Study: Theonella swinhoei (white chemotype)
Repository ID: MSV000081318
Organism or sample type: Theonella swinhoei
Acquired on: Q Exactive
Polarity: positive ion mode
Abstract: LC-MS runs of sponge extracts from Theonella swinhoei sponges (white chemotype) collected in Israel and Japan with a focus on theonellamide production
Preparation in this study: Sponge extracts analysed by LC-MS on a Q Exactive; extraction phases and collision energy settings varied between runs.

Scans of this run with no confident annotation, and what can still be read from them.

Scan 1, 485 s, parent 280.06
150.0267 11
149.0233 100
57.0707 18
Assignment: Low-mass fragments fit 57.0707 C4H9+.

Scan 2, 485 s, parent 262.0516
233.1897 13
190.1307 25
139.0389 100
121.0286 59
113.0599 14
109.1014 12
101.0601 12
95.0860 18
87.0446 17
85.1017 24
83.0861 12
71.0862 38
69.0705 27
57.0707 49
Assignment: Low-mass fragments fit 87.0446 C4H7O2+, 83.0861 C6H11+, 71.0862 C5H11+, 69.0705 C5H9+, 57.0707 C4H9+.

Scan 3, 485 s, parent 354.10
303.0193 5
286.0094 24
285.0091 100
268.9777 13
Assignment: Likely siloxane background ion. Estimated probability 0.95.
